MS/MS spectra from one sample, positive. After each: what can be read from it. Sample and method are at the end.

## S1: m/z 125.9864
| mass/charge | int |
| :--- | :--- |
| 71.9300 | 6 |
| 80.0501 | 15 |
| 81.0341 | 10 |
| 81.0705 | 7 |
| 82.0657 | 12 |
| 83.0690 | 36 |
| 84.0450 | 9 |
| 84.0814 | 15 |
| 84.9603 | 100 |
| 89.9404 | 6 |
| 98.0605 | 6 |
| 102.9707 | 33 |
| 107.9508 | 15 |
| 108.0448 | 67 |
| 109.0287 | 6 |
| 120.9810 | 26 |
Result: Probably not a sample metabolite as such: calcium adduct ion, CaC3H4NO2+. Estimated probability 0.65. Eluted at 5.2 min.

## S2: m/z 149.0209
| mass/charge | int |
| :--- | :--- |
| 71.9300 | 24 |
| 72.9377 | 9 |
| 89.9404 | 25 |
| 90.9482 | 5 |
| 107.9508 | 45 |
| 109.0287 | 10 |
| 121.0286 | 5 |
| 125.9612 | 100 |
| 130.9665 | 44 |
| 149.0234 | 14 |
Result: Reads as inorganic or metal-containing ion. Estimated probability 0.80. Eluted at 5.1 min.

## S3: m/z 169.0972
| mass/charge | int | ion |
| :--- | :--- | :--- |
| 70.0658 | 100 | C4H8N+ |
| 71.0692 | 41 |  |
| 72.0451 | 11 | C3H6NO+ |
| 72.0725 | 13 |  |
| 89.0714 | 4 | C3H9N2O+ |
| 96.0812 | 4 | C6H10N+ |
| 98.0605 | 11 | C5H8NO+ |
| 99.0637 | 10 |  |
| 100.0651 | 9 |  |
| 139.0026 | 13 |  |
| 143.1080 | 7 |  |
| 153.0185 | 6 |  |
Result: Ion C8H13N2O2+, likely [M+H]+ of C8H12N2O2; structure open. Estimated probability 0.80. Eluted at 5.3 min.
Candidates for C8H12N2O2 [M+H]+, with the chance of each: Cyclo(-Ala-Pro), CC1N=C(O)C2CCCN2C1=O (29%); something else (71%)

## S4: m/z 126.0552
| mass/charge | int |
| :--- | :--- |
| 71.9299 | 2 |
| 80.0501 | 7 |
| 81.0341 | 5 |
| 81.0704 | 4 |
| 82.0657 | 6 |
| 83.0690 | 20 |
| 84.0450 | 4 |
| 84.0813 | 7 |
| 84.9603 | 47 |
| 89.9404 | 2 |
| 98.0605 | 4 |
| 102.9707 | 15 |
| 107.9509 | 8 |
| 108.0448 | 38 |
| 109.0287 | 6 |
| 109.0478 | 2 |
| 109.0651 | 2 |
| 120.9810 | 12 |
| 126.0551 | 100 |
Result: Ion C6H8NO2+, likely [M+H]+ of C6H7NO2; structure open. Eluted at 5.2 min.

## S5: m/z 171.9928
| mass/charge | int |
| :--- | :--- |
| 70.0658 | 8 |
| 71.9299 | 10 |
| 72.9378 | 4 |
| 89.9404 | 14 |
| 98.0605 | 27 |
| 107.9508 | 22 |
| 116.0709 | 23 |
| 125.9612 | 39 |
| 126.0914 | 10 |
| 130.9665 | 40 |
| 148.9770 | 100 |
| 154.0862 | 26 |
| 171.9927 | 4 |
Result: Reads as inorganic or metal-containing ion. Estimated probability 0.80. Eluted at 5.2 min.

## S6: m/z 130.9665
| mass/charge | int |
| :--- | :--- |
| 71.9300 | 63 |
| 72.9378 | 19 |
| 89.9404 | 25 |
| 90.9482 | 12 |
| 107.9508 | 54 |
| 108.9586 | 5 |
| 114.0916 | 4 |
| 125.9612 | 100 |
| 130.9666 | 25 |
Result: Reads as inorganic or metal-containing ion. Estimated probability 0.80. Eluted at 5.4 min.

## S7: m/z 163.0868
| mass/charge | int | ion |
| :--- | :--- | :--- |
| 79.0548 | 12 | C6H7+ |
| 80.9458 | 6 |  |
| 81.0342 | 8 | C5H5O+ |
| 81.0705 | 38 | C6H9+ |
| 83.0860 | 10 |  |
| 84.9603 | 16 |  |
| 91.0548 | 6 | C7H7+ |
| 93.0449 | 5 | C5H5N2+ |
| 93.0703 | 27 | C7H9+ |
| 95.0131 | 4 |  |
| 95.0860 | 36 | C7H11+ |
| 102.9704 | 5 |  |
| 107.0859 | 58 | C8H11+ |
| 109.0288 | 6 |  |
| 116.9664 | 28 |  |
| 117.0701 | 4 |  |
| 120.0559 | 8 |  |
| 120.9804 | 4 |  |
| 121.0582 | 8 |  |
| 121.1014 | 24 |  |
| 133.0759 | 4 | C8H9N2+ |
| 135.0551 | 3 | C7H7N2O+ |
| 135.0915 | 15 | C8H11N2+ |
| 135.1168 | 8 |  |
| 139.9822 | 33 |  |
| 145.0645 | 3 |  |
| 145.0757 | 17 | C9H9N2+ |
| 163.0863 | 100 | C9H11N2O+ precursor |
Result: Ion C9H11N2O+, likely [M+H]+ of C9H10N2O; structure open. Estimated probability 0.80. Eluted at 5.1 min.

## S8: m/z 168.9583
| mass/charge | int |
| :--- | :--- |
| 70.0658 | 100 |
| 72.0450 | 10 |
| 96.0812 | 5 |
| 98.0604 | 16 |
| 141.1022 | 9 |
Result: Unassigned. Eluted at 5.1 min.

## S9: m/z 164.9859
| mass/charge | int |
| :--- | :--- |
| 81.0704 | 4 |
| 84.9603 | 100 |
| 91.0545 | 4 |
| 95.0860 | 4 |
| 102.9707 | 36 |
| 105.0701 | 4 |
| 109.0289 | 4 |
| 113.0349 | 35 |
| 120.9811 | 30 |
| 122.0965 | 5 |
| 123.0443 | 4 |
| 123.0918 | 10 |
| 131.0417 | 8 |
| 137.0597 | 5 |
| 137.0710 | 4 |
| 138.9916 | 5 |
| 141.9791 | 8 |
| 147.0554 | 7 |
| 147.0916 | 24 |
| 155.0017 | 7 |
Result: Unknown. Eluted at 5.2 min.

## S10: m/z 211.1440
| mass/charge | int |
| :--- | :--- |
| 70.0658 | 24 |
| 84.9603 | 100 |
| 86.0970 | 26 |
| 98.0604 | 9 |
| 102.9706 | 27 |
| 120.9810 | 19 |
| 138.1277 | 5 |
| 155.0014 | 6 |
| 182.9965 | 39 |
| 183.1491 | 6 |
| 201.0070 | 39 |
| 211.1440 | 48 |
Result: Composition C11H19N2O2+; not identified further. Much of the strong signal is not assigned to this ion. Eluted at 5.1 min.

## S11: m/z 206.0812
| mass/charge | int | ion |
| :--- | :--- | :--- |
| 70.0658 | 15 | C4H8N+ |
| 84.9602 | 24 |  |
| 105.0703 | 25 | C8H9+ |
| 107.0495 | 14 | C7H7O+ |
| 109.0287 | 19 | C6H5O2+ |
| 109.0764 | 15 |  |
| 119.0856 | 25 | C9H11+ |
| 134.0962 | 23 | C9H12N+ |
| 137.0834 | 27 | C8H11NO+• |
| 138.0552 | 18 | C7H8NO2+ |
| 138.0910 | 15 |  |
| 144.0811 | 18 | C10H10N+ |
| 147.0683 | 11 | C9H9NO+• |
| 148.0758 | 17 | C9H10NO+ |
| 149.0598 | 38 | C9H9O2+ |
| 150.0554 | 28 | C8H8NO2+ |
| 162.0915 | 83 | C10H12NO+ |
| 164.0701 | 11 | C9H10NO2+ |
| 166.0860 | 34 |  |
| 166.9459 | 16 |  |
| 167.0820 | 16 |  |
| 169.0973 | 37 |  |
| 175.0630 | 18 | C10H9NO2+• |
| 180.1019 | 92 |  |
| 182.9968 | 13 |  |
| 184.9558 | 31 |  |
| 189.9622 | 14 |  |
| 190.0871 | 100 |  |
Result: Composition C11H12NO3+; not identified further. Estimated probability 0.99. Eluted at 5.2 min.

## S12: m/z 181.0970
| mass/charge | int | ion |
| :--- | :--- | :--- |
| 70.0659 | 11 | C4H8N+ |
| 79.0549 | 7 | C6H7+ |
| 81.0341 | 5 | C5H5O+ |
| 84.9603 | 15 |  |
| 93.0705 | 8 | C7H9+ |
| 95.0133 | 19 | C5H3O2+ |
| 95.0497 | 4 | C6H7O+ |
| 107.0496 | 5 | C7H7O+ |
| 107.0858 | 5 | C8H11+ |
| 109.0285 | 10 | C6H5O2+ |
| 109.0761 | 4 | C6H9N2+ |
| 121.0762 | 25 | C7H9N2+ |
| 122.0684 | 9 |  |
| 125.0711 | 7 | C6H9N2O+ |
| 133.0763 | 6 | C8H9N2+ |
| 135.0553 | 5 | C7H7N2O+ |
| 135.0809 | 5 |  |
| 135.0918 | 23 | C8H11N2+ |
| 138.0548 | 4 | C7H8NO2+ |
| 145.0759 | 5 | C9H9N2+ |
| 153.1024 | 6 | C8H13N2O+ |
| 153.1387 | 6 |  |
| 163.0501 | 4 |  |
| 163.0863 | 45 | C9H11N2O+ |
| 163.1230 | 45 |  |
| 163.1483 | 5 |  |
| 164.0341 | 22 |  |
| 181.0973 | 100 | C9H13N2O2+ precursor |
Result: Composition C9H13N2O2+; not identified further. Estimated probability 0.99. Eluted at 5.1 min.

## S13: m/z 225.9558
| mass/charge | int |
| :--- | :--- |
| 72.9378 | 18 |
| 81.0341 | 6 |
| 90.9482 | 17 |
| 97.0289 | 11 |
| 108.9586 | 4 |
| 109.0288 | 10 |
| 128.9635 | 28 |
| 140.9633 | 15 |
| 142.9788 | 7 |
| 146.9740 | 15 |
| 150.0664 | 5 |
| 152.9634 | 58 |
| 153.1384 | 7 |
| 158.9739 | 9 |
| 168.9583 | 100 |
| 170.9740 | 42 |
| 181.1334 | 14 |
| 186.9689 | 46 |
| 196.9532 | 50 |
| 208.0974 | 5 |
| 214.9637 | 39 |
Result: Reads as inorganic or metal-containing ion. Estimated probability 0.80. Eluted at 5.1 min.

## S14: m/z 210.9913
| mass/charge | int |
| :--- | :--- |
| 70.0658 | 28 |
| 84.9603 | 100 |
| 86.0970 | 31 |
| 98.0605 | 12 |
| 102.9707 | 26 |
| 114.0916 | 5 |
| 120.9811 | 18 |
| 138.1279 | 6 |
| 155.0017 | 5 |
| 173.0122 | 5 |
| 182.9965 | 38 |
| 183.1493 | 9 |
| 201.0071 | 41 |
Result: Neutral losses: CO to 182.9965. Eluted at 5.1 min.

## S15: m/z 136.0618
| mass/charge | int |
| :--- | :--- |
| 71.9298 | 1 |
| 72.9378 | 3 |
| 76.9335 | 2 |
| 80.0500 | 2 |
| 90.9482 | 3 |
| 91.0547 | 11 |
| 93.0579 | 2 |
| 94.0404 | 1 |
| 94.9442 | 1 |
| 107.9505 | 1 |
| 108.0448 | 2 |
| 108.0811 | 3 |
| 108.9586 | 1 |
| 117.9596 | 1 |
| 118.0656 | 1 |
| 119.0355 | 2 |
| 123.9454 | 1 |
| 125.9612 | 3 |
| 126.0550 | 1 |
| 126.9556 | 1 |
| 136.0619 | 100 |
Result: Ion formula probably C5H6N5+. Eluted at 5.3 min.

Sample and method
Acquired on: Q Exactive
Sample metadata: medium: YMS; extract: methanol; run type: medium control
Study: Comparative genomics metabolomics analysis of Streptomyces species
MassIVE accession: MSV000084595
